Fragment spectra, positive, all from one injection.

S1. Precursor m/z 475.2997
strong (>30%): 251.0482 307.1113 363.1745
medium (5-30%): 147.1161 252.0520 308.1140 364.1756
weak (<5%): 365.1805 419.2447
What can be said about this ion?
Formula candidates: C27H43N2O3S+ (59% of fragment height). It comes off at 504 s.

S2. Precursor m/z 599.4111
strong (>30%): 165.0914 [C10H13O2+] 221.1534 [C14H21O2+]
medium (5-30%): 93.0708 [C7H9+] 105.0707 [C8H9+] 121.1017 [C9H13+] 123.0819 133.1013 [C10H13+] 135.0793 135.1185 139.1107 145.1013 [C11H13+] 147.0791 149.0954 [C10H13O+] 151.0769 157.1043 159.1176 [C12H15+] 161.1315 163.1122 [C11H15O+] 166.0949 171.1179 [C13H15+] 179.1441 [C12H19O+] 181.1206 183.1194 195.1401 197.1344 203.1436 [C14H19O+] 207.1394 222.1572 223.1514 247.1737 251.1725 287.2014 [C19H27O2+] 298.1963 299.2045 413.2789 599.4132 [precursor]
Identity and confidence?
Best ion formula, uncertain: C40H55O4+. It comes off at 519 s.

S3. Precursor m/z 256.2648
strong (>30%): 256.2653 [precursor]
medium (5-30%): 70.0666 83.0880 84.0818 [C5H10N+ (loss of C11H24O)] 98.0969 [C6H12N+ (loss of C10H22O)] 238.2538 [C16H32N+ (loss of H2O)] 239.2608
weak (<5%): 95.0868 111.1230
Best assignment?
C16H34NO+; most likely C16H33NO as [M+H]+. No structure assigned. A better scan would help confirm this. It comes off at 552 s.

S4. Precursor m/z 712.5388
strong (>30%): 260.2380 [C18H30N+]
medium (5-30%): 231.2109 [C17H27+] 243.2130 248.2374 [C17H30N+] 261.2423 278.2494 [C18H32NO+] 502.4653 514.4648 [C34H60NO2+ (loss of C6H14O7)] 515.4673 [C31H63O5+ (loss of C9H11NO4)] 516.4804 [C34H62NO2+ (loss of C6H12O7)] 532.4758 533.4763 694.5276 [C40H72NO8+ (loss of H2O)]
weak (<5%): 272.2600 [C16H34NO2+] 279.2519 695.5347
Which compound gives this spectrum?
A weak lead: HexCer 34:3;O3, C40H73NO9, [M+H]+. It comes off at 575 s.

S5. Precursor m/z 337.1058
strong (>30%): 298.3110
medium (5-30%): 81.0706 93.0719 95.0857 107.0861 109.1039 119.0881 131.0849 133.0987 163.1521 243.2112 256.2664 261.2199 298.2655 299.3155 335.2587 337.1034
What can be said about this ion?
Low-mass fragments fit 107.0861 C8H11+, 95.0857 C7H11+, 81.0706 C6H9+. It comes off at 577 s.

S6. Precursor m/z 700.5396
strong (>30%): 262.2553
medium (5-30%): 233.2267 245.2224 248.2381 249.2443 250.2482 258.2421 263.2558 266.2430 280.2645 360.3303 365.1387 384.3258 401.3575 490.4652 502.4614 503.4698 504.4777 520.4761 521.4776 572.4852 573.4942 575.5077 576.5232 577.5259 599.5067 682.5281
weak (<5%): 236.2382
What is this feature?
Mass differences fit H2O to 682.5281, C6H12O6 to 520.4761. It comes off at 585 s.

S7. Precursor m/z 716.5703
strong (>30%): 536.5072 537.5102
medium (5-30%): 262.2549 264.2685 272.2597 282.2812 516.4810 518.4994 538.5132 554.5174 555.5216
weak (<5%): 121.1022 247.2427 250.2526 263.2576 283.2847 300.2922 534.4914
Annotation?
Ion formula C40H78NO9+; adduct and structure open. It comes off at 606 s.

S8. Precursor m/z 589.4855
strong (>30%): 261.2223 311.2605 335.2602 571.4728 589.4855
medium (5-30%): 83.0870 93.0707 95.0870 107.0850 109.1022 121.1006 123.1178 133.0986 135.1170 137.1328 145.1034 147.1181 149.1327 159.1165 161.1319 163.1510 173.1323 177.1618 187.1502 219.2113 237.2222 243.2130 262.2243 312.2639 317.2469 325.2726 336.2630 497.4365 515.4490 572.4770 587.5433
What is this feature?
Ion formula C37H65O5+; adduct and structure open. It comes off at 625 s.

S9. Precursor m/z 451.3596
strong (>30%): 187.0757 [C12H11O2+] 451.3643
medium (5-30%): 157.0654 [C11H9O+] 159.0795 161.0580 171.0817 [C12H11O+] 185.0991 188.0803 195.0806 [C14H11O+] 197.0980 198.0995 199.0756 [C13H11O2+] 209.0975 211.1123 [C15H15O+] 213.0925 223.1115 [C16H15O+] 225.1291 227.1084 237.1239 241.1227 [C16H17O2+] 297.1803 436.3361 449.1863
weak (<5%): 141.0704 [C11H9+] 181.1005 242.1258 283.1688 [C19H23O2+ (loss of C12H24)] 311.2058
What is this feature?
[M+H]+ of C31H46O2; a weak lead is Phylloquinone, CC(=CCC1=C(C)C(=O)c2ccccc2C1=O)CCCC(C)CCCC(C)CCCC(C)C or something close to it. Class: Prenol lipids. It comes off at 639 s.
Possible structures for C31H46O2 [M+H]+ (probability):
- 68% Phylloquinone, CC(=CCC1=C(C)C(=O)c2ccccc2C1=O)CCCC(C)CCCC(C)CCCC(C)C
- 11% Cc1c2c(c3ccccc3c1O)OC(C)(CCCC(C)CCCC(C)CCCC(C)C)C=C2
- 4% CC(=CCC1=C(C)C(=O)c2ccccc2C1=O)CCCC(C)CCC(C)CCCCC(C)C
- 17% other

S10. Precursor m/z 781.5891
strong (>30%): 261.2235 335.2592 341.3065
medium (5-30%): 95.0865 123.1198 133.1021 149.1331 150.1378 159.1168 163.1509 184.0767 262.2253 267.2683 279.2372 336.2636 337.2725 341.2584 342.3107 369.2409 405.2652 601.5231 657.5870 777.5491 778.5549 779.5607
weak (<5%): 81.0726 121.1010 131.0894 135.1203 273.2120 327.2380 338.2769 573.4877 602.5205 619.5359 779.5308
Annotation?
Low-mass fragments fit 159.1168 C12H15+, 149.1331 C11H17+, 133.1021 C10H13+. It comes off at 647 s.

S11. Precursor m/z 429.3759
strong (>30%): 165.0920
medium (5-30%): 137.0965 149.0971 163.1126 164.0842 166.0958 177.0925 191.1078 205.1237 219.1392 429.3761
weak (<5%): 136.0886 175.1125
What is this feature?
Low-mass fragments fit 165.0920 C10H13O2+, 163.1126 C11H15O+, 137.0965 C9H13O+. It comes off at 668 s.

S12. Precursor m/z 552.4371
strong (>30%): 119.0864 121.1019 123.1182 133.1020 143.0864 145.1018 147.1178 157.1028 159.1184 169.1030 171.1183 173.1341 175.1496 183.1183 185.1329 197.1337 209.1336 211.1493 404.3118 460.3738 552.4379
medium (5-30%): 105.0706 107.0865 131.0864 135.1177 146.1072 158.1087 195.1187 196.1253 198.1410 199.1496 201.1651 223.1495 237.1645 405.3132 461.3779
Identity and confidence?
Low-mass fragments fit 145.1018 C11H13+, 143.0864 C11H11+, 135.1177 C10H15+, 133.1020 C10H13+, 131.0864 C10H11+, 121.1019 C9H13+, 119.0864 C9H11+, 105.0706 C8H9+. It comes off at 671 s.

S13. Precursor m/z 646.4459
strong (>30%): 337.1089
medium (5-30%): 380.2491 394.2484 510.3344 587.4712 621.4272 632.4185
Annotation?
Formula candidates: C34H65NO8P+ (61% of fragment height). It comes off at 693 s.

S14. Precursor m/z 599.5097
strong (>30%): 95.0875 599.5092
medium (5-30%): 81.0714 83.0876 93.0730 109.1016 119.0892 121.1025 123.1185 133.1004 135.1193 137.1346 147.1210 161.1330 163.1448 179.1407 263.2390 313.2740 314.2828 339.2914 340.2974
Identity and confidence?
Low-mass fragments fit 163.1448 C7H19N2O2+, 161.1330 C12H17+, 109.1016 C8H13+. It comes off at 699 s.

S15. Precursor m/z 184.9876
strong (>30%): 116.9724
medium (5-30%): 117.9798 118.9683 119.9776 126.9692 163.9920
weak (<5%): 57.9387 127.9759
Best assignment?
Likely inorganic or metal-containing ion. It comes off at 701 s.

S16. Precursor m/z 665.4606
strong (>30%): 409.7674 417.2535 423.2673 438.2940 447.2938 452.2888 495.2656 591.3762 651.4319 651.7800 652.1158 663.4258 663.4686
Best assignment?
Best ion formula, uncertain: C42H64O4P+. What was isolated is the M+2 isotope of that ion. It comes off at 706 s.

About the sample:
Source given for the study: food metagenome
Acquired on: maXis
Preparation in this study: Standard ethanol extraction; C18 reversed-phase UHPLC; Bruker maXis Impact Q-TOF, positive polarity LC-MS/MS.
Method: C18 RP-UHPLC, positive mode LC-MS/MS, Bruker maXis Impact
Extract: ethanol
Material: mini orange bell pepper
Project: GFOP - Food - Plate2 fruit vegetable
Keywords: Global FoodOmics, GFOP, Food, fruit, vegetable, microbiome
